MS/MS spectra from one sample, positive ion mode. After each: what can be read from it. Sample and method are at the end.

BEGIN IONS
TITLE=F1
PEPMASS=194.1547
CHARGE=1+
58.0656 63 C3H8N+
60.0450 111 C2H6NO+
89.0598 436
93.0701 99 C7H9+
100.0760 22
107.0857 83 C8H11+
113.9641 39
121.1014 35
124.0876 47
131.9513 44
133.0864 64
135.0444 220
135.1173 999 C10H15+
136.1207 72
137.0967 31
149.0601 69
149.1329 23
149.9620 39
152.1435 61 C10H18N+
172.9771 29
176.7990 22
194.1545 298 precursor
END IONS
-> Likely formula C12H19NO ([M+H]+, ion C12H20NO+). A better scan would help confirm this. Confidence 0.77. tR 402 s.

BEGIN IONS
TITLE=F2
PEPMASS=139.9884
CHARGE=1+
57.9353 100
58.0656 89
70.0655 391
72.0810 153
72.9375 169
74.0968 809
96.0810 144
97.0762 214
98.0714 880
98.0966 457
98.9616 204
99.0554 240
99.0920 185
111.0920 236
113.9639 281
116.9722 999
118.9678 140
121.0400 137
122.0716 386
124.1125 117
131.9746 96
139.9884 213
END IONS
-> Likely inorganic or metal-containing ion. A better scan would help confirm this. Confidence 0.77. tR 403 s.

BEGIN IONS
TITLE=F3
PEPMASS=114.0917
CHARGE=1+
54.0344 53 C3H4N+
55.0548 101 C4H7+
56.0500 111 C3H6N+
57.0340 39 C3H5O+
58.0656 75 C3H8N+
59.0371 70
68.0499 36 C4H6N+
69.0702 71 C5H9+
70.0655 277 C4H8N+
71.0294 51
72.0811 491 C4H10N+
73.0763 429
74.0967 182
79.0545 61 C6H7+
83.0606 374
84.0639 42
95.0605 70
96.0809 316 C6H10N+
97.0650 108 C6H9O+
97.0762 70
98.0965 71
114.0916 999 precursor
END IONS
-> Likely formula C6H11NO ([M+H]+, ion C6H12NO+). Confidence 0.76. tR 403 s.

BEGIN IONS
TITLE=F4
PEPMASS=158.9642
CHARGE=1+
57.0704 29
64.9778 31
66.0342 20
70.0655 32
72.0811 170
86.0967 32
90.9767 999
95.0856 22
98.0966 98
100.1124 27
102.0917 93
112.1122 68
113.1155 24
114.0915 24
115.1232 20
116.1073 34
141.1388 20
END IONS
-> Likely inorganic or metal-containing ion. A better scan would help confirm this. Confidence 0.78. tR 407 s.

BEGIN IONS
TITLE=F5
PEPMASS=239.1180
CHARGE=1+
57.0704 38 C4H9+
60.0449 37 C2H6NO+
69.0703 50 C5H9+
89.0598 153
90.9767 409
91.8895 33
100.1122 85
118.0651 48 C8H8N+
121.1013 68
123.0807 120
133.0863 48
135.1172 37
146.0604 292 C9H8NO+
147.0635 36
147.0684 279 C9H9NO+•
160.0760 63 C10H10NO+
198.0920 99 C13H12NO+
198.2218 50
211.1231 65 C14H15N2+
224.0944 39
225.1022 43 C14H13N2O+
239.1180 999 precursor
END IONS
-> Tentative composition C15H15N2O+. Possibly formed in the source. Confidence 0.57. tR 409 s.

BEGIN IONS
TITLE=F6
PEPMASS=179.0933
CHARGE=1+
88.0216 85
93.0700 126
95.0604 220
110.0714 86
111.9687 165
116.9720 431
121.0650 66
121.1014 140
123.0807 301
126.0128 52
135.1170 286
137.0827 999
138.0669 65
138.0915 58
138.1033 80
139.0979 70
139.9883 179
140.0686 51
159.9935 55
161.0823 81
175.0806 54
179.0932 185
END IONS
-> Tentative composition C8H11N4O+. tR 409 s.

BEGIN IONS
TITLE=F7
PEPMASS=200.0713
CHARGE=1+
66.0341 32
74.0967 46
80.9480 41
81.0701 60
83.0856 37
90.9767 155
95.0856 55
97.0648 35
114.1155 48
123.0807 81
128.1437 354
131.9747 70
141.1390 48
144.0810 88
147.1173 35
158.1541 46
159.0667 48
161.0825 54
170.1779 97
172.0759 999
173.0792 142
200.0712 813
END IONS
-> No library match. Formula: undetermined. Neutral losses: CO to 172.0759. Fragments with one fitting formula: 144.0810 C10H10N+. tR 411 s.

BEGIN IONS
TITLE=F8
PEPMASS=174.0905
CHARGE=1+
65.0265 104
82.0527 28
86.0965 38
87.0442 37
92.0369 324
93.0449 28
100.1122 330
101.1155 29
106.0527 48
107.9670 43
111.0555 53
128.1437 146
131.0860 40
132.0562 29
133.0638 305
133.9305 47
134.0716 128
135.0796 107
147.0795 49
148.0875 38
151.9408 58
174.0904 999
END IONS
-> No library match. Formula: undetermined. Neutral losses: HCN to 147.0795. Fragments with one fitting formula: 134.0716 C7H8N3+, 132.0562 C7H6N3+, 131.0860 C10H11+, 100.1122 C6H14N+, 86.0965 C5H12N+. tR 412 s.

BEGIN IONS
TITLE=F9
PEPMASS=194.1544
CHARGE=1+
58.0657 74 C3H8N+
60.0449 92 C2H6NO+
89.0598 399
93.0700 91 C7H9+
107.0857 96 C8H11+
109.1015 39
113.9641 24
115.0631 21
121.1014 30
124.0873 35
126.9722 36
131.9747 30
133.0863 106
135.0444 221
135.1172 999 C10H15+
136.0873 34
136.1208 87
149.0602 29
149.9619 25
152.1438 46 C10H18N+
154.1231 24
194.1546 386 precursor
END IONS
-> Tentative composition C12H20NO+. A better scan would help confirm this. Confidence 0.86. tR 412 s.

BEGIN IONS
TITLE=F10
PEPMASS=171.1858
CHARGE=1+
55.0547 24
71.0496 26
72.0448 45
72.0811 68 C4H10N+
86.0966 86 C5H12N+
89.0710 106
95.0856 21
100.1122 999 C6H14N+
101.1157 48
111.0806 39
113.1076 27
128.1437 80 C8H18N+
130.0617 36
149.9404 27
171.1859 58 precursor
END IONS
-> Likely formula C10H22N2 ([M+H]+, ion C10H23N2+). Confidence 0.88. tR 413 s.

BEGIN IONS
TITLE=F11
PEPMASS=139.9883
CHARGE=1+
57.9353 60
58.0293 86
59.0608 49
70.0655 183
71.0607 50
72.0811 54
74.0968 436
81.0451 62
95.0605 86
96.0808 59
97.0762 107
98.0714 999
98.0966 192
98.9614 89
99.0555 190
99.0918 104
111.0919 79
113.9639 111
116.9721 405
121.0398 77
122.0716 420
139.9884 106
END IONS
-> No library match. Formula: undetermined. tR 413 s.

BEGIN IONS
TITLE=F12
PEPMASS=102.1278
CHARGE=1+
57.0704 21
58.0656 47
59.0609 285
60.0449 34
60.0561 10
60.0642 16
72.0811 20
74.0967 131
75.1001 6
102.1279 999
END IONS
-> Composition C6H16N+; not identified further. tR 417 s.

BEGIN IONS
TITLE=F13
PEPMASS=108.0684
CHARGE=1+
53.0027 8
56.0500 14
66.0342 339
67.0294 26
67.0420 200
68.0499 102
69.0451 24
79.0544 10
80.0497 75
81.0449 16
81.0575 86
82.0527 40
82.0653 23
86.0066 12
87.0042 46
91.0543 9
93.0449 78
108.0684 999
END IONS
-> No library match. Formula: undetermined. Neutral losses: HCN to 81.0575. Fragments with one fitting formula: 93.0449 C5H5N2+, 80.0497 C5H6N+, 69.0451 C3H5N2+, 68.0499 C4H6N+, 67.0294 C3H3N2+, 66.0342 C4H4N+. tR 419 s.

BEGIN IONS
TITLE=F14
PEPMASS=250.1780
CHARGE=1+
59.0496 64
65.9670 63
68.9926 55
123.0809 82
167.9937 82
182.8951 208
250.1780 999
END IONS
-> Composition C13H25NNaO2+; not identified further. Another ion of the same compound would help confirm this. tR 419 s.

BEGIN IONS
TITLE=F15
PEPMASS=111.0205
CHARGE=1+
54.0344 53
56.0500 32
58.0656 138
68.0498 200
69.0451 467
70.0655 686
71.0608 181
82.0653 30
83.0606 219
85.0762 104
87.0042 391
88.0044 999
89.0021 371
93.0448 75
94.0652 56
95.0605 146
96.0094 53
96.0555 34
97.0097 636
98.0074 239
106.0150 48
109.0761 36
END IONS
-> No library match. Formula: undetermined. tR 420 s.

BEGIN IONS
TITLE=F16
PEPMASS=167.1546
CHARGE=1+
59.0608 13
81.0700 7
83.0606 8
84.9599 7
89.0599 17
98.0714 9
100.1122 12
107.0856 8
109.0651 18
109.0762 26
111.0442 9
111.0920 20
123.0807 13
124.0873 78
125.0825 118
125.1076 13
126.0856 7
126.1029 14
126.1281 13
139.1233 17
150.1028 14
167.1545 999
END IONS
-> Tentative composition C10H19N2+. This spectrum alone may not be enough to confirm it. tR 421 s.

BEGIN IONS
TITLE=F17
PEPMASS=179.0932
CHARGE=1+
68.0499 31
95.0605 199 C5H7N2+
96.0557 31
97.0399 29
97.0761 42 C5H9N2+
110.0715 64 C5H8N3+
111.9686 34
112.0871 31
116.9722 98
120.0559 51 C6H6N3+
123.0806 80
135.1172 116
136.0874 51 C7H10N3+
137.0827 999 C6H9N4+
138.0668 28
138.0860 74
138.0910 31
138.1031 44
139.0984 63
139.9883 31
161.0825 68 C8H9N4+
179.0931 188 precursor
END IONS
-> Tentative composition C8H11N4O+. Confidence 0.79. tR 421 s.

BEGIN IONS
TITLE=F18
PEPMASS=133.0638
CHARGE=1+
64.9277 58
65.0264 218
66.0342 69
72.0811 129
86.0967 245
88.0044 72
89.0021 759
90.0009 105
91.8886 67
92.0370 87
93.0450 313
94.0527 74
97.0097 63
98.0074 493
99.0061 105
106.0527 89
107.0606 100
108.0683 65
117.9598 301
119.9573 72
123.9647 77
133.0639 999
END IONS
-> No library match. Formula: undetermined. Neutral losses: HCN to 106.0527. Fragments with one fitting formula: 93.0450 C5H5N2+, 86.0967 C5H12N+, 72.0811 C4H10N+, 66.0342 C4H4N+. tR 421 s.

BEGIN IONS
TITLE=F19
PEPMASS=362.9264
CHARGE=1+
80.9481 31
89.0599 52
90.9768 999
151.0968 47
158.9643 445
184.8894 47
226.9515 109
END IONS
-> Reads as salt cluster ion (C5H5O10Na6+). Confidence 0.94. tR 422 s.

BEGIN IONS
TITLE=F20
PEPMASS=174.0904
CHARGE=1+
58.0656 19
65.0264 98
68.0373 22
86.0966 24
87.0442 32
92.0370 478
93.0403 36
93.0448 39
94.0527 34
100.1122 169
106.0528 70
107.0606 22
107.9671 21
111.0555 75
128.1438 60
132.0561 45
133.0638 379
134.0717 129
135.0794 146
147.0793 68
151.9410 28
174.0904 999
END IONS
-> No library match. Formula: undetermined. Neutral losses: HCN to 147.0793. Fragments with one fitting formula: 134.0717 C7H8N3+, 132.0561 C7H6N3+, 100.1122 C6H14N+, 86.0966 C5H12N+. tR 422 s.

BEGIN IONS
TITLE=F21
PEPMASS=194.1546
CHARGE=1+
58.0656 101 C3H8N+
60.0449 122 C2H6NO+
73.0288 35
89.0598 360
93.0701 90 C7H9+
107.0858 87 C8H11+
109.1014 38
111.0918 45
112.0871 62
121.1017 37
124.0875 78
133.0864 82
135.0444 193
135.1172 999 C10H15+
136.0874 59
136.1207 128
137.0966 47
138.1030 35
151.0977 62
152.1437 68 C10H18N+
177.1137 42
194.1546 432 precursor
END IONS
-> Likely formula C12H19NO ([M+H]+, ion C12H20NO+). A better scan would help confirm this. Confidence 0.74. tR 423 s.

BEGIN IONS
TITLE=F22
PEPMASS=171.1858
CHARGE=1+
59.0609 24
60.0449 24
72.0447 63
72.0811 106 C4H10N+
74.0603 21
86.0966 69 C5H12N+
89.0711 90
95.0858 21
100.1122 999 C6H14N+
101.1155 57
111.0808 22
113.1076 54 C6H13N2+
128.1437 128 C8H18N+
130.0615 59
154.1342 31
171.1858 57 precursor
END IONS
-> Likely formula C10H22N2 ([M+H]+, ion C10H23N2+). Confidence 0.88. tR 423 s.

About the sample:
Sample origin: Mus musculus
Mass spectrometer: Q Exactive
Material: feces
Treatment: mono-colonized with Bacteroides dorei
Study: Mono-Colonized GF Reporter Mice
Tags: Germ-free, Mouse
Accession: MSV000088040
